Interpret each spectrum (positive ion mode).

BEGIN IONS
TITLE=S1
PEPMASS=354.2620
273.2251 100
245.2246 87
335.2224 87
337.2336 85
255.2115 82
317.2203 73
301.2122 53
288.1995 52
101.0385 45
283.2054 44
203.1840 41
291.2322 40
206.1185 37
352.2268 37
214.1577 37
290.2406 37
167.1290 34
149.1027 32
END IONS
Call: Best ion formula, uncertain: C20H36NO4+. Retention time: 5.1 min.

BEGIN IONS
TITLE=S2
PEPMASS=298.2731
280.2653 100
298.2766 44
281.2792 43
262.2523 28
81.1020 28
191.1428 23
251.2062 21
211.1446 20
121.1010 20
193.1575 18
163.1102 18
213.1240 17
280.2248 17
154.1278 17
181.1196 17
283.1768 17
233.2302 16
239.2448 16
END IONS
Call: The ion is C18H36NO2+. Some main peaks are unassigned, so the spectrum may be mixed. Retention time: 5.1 min.

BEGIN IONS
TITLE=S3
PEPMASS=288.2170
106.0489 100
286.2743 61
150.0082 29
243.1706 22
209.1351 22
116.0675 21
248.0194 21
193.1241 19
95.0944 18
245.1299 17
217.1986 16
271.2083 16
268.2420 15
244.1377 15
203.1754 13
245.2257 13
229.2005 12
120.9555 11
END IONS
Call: Best ion formula, uncertain: C15H30NO4+. A better scan would help confirm this. Some main peaks are unassigned, so the spectrum may be mixed. Retention time: 5.2 min.

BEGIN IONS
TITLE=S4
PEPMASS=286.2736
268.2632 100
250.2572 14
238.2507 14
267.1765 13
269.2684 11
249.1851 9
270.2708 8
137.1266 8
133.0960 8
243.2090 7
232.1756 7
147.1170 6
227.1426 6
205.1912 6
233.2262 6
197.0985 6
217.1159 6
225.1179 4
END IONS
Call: The ion is C17H36NO2+. A better scan would help confirm this. Retention time: 5.2 min.
Peaks: 268.2632: C17H34NO+ loss of H2O; 238.2507: C16H32N+ loss of CH4O2; 233.2262: C17H29+ loss of 2 H2O + NH3; 147.1170: C11H15+ loss of C6H21NO2
Ranked candidates for C17H35NO2 [M+H]+: 2-[2-hydroxyethyl(tridec-1-enyl)amino]ethanol, CCCCCCCCCCCC=CN(CCO)CCO 21%; none of these 79%

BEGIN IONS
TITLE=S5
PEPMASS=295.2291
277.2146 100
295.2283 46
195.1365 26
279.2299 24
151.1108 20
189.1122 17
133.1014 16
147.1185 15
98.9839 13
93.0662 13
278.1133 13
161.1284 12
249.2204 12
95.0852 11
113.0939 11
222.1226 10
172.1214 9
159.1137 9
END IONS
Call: Best ion formula, uncertain: C18H31O3+. Retention time: 5.3 min.
Peaks: 295.2283: precursor; 277.2146: C18H29O2+ loss of H2O; 249.2204: C17H29O+ loss of CH2O2; 195.1365: C12H19O2+ loss of C6H12O; 151.1108: C10H15O+ loss of C8H16O2; 147.1185: C11H15+ loss of C7H16O3; 133.1014: C10H13+ loss of C8H18O3; 95.0852: C7H11+

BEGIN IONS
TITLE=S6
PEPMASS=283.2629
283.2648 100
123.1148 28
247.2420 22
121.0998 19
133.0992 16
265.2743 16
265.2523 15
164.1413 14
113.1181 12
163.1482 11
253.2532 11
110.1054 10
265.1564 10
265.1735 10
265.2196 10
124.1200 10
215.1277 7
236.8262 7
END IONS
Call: Best ion formula, uncertain: C18H35O2+. Retention time: 5.4 min.

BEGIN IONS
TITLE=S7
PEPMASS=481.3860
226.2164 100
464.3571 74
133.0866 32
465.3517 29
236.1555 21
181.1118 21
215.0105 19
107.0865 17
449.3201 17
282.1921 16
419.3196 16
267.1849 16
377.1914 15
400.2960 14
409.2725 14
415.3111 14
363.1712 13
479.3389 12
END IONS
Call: Best ion formula, uncertain: C24H53N2O7+. This ion alone may not settle the call. Retention time: 5.4 min.
Peaks: 465.3517: C23H49N2O7+ loss of CH4; 464.3571: C24H50NO7+ loss of NH3; 282.1921: C12H28NO6+ loss of C12H25NO; 226.2164: C14H28NO+; 107.0865: C8H11+

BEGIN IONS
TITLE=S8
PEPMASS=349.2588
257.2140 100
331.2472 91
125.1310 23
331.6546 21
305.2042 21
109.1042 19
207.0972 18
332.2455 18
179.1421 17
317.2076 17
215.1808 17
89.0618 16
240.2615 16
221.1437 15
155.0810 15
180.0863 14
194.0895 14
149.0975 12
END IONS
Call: Best ion formula, uncertain: C18H37O6+. Some main peaks are unassigned, so the spectrum may be mixed. Retention time: 5.6 min.

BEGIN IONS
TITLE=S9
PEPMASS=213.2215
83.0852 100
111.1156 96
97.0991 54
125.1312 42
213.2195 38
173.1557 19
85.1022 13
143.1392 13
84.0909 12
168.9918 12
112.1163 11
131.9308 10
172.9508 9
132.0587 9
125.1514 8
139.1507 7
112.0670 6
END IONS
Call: By mass alone: 125.1312 C9H17+, 111.1156 C8H15+, 85.1022 C6H13+, 83.0852 C6H11+. Retention time: 5.6 min.

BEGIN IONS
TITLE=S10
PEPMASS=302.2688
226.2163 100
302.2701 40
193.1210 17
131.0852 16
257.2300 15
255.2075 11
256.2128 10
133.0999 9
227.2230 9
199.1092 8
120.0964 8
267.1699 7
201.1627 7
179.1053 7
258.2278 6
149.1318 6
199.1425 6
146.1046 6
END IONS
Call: Best ion formula, uncertain: C17H36NO3+. Retention time: 5.6 min.
Peaks: 302.2701: precursor; 226.2163: C14H28NO+ loss of C3H8O2; 149.1318: C11H17+ loss of C6H19NO3; 133.0999: C10H13+ loss of C7H23NO3; 131.0852: C10H11+ loss of C7H25NO3

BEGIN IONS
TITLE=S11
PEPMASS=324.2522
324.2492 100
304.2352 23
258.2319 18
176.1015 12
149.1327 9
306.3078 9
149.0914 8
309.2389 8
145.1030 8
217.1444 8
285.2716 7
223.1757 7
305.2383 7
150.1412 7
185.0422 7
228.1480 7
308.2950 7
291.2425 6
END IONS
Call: The ion is C17H35NNaO3+. This ion alone may not settle the call. Retention time: 5.6 min.

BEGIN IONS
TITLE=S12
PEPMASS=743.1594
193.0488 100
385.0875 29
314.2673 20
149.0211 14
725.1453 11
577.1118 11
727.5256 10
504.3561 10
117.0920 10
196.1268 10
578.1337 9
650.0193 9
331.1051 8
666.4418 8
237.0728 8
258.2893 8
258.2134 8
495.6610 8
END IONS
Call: Best ion formula, uncertain: C38H31O16+. Retention time: 5.7 min.
Peaks: 725.1453: C38H29O15+ loss of H2O; 331.1051: C14H19O9+; 237.0728: C12H13O5+; 193.0488: C10H9O4+; 117.0920: C6H13O2+
Ranked candidates for C38H30O16 [M+H]+: O=C(O)c1ccc(C(=O)OCCOC(=O)c2ccc(C(=O)OCCOC(=O)c3ccc(C(=O)OCCOC(=O)c4ccc(C(=O)O)cc4)cc3)cc2)cc1 29%; none of these 71%

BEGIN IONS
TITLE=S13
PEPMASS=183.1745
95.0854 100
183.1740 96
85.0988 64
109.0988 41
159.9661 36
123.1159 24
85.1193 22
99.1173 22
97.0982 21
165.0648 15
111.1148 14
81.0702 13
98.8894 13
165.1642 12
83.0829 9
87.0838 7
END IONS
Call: The ion is C12H23O+. A better scan would help confirm this. Retention time: 5.8 min.

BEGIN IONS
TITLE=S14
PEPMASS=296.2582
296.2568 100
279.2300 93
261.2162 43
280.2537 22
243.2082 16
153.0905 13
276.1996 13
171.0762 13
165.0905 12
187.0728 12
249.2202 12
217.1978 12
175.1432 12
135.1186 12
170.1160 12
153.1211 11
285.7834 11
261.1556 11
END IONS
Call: The ion is C18H34NO2+. Retention time: 5.9 min.

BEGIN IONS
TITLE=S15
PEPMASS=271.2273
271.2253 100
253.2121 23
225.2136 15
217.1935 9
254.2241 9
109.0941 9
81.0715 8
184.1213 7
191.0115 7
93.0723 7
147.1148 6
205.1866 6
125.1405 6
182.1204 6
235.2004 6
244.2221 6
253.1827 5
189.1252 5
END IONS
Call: Best ion formula, uncertain: C16H31O3+. A better scan would help confirm this. Retention time: 5.9 min.

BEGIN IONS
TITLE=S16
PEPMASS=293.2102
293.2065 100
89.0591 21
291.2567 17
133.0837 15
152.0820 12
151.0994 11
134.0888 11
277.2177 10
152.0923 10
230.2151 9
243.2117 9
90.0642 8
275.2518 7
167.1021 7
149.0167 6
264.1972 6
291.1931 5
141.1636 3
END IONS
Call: Best ion formula, uncertain: C16H30NaO3+. This ion alone may not settle the call. Retention time: 5.9 min.

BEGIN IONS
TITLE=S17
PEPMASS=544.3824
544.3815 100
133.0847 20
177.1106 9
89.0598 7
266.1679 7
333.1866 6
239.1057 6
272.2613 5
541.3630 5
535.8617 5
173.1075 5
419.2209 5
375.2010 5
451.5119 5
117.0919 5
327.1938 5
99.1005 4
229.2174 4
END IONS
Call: By mass alone: 89.0598 C4H9O2+. Retention time: 6.1 min.

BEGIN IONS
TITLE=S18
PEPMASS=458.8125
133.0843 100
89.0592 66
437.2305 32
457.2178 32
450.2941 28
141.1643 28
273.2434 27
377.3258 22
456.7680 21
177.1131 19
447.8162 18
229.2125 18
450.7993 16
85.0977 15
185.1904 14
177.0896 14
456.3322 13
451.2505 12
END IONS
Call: By mass alone: 141.1643 C10H21+, 89.0592 C4H9O2+. Retention time: 6.1 min.

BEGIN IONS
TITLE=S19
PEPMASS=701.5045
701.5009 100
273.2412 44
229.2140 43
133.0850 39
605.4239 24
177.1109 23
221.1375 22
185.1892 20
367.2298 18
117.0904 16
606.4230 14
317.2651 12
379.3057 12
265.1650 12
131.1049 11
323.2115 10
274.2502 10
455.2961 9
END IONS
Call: Best ion formula, uncertain: C35H73O13+. This spectrum alone may not be enough to confirm it. Retention time: 6.1 min.
Peaks: 701.5009: precursor; 605.4239: C32H61O10+ loss of C3H12O3; 379.3057: C20H43O6+; 317.2651: C18H37O4+; 273.2412: C16H33O3+; 265.1650: C12H25O6+; 229.2140: C14H29O2+; 221.1375: C10H21O5+; 185.1892: C12H25O+; 177.1109: C8H17O4+; 133.0850: C6H13O3+; 131.1049: C7H15O2+; 117.0904: C6H13O2+
Ranked candidates for C35H72O13 [M+H]+: CC(O)COC(C)COC(C)COC(C)COC(C)COC(C)COC(C)COC(C)COC(C)COC(C)COC(C)COCCO (in silico) 7%; CC(CO)OCC(C)OCC(C)OCC(C)OCC(C)OCC(C)OCC(C)OCC(C)OCC(C)OCC(C)OCC(C)OCCO (in silico) 4%; none of these 89%

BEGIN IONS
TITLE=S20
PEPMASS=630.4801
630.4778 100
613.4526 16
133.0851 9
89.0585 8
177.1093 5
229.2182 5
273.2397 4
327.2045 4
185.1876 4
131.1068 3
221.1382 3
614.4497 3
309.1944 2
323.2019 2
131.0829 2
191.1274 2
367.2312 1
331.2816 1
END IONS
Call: Losses from the precursor: NH3 to 613.4526. By mass alone: 89.0585 C4H9O2+. Retention time: 6.2 min.

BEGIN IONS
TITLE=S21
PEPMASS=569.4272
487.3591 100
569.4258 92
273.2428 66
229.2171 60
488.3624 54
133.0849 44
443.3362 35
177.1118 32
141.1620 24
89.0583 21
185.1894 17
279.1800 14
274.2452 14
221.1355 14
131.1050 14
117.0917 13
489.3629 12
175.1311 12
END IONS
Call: By mass alone: 141.1620 C10H21+, 89.0583 C4H9O2+. Retention time: 6.2 min.

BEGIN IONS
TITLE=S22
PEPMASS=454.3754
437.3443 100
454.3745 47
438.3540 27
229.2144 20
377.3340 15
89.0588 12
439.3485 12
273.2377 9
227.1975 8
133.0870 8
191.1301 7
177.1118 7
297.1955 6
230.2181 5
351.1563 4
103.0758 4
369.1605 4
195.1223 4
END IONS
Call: By mass alone: 89.0588 C4H9O2+. Retention time: 6.2 min.

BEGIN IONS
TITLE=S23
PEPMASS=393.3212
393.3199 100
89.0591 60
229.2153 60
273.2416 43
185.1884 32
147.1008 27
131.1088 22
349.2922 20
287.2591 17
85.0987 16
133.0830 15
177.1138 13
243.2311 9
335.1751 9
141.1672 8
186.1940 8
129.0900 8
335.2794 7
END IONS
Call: Ranked ion formulas (unconfirmed): C21H45O6+ 0.78. If right, neutral C21H44O6, [M+H]+. Assuming C21H45O6+: assigned ions: 349.2922 C19H41O5+, 335.2794 C18H39O5+, 287.2591 C17H35O3+, 273.2416 C16H33O3+, 243.2311 C15H31O2+, 229.2153 C14H29O2+, 185.1884 C12H25O+, 147.1008 C7H15O3+, 129.0900 C7H13O2+. Retention time: 6.2 min.

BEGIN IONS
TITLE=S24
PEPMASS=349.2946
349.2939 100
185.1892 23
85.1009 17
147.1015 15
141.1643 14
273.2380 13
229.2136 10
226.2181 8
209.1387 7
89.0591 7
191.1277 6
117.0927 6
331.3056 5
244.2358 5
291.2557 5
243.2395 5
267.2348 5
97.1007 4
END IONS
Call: Ranked ion formulas (unconfirmed): C19H41O5+ 0.79. If right, neutral C19H40O5, [M+H]+. Assuming C19H41O5+: fragments: 291.2557 C16H35O4+, 229.2136 C14H29O2+, 209.1387 C9H21O5+, 191.1277 C9H19O4+, 185.1892 C12H25O+, 147.1015 C7H15O3+, 141.1643 C10H21+, 117.0927 C6H13O2+, 97.1007 C7H13+, 85.1009 C6H13+. Retention time: 6.3 min.

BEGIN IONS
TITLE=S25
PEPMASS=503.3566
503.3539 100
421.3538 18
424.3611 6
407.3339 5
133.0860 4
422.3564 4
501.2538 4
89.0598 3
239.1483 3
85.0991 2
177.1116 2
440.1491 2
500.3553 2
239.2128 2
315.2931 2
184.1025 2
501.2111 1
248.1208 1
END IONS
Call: By mass alone: 89.0598 C4H9O2+. Retention time: 6.3 min.

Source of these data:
Sample origin: Homo sapiens
Mass spectrometer: maXis
Preparation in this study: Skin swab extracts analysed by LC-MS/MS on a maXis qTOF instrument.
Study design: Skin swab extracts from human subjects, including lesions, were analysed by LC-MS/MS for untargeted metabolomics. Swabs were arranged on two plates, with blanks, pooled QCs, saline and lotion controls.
Material: skin swab extract
Study: skin swabs
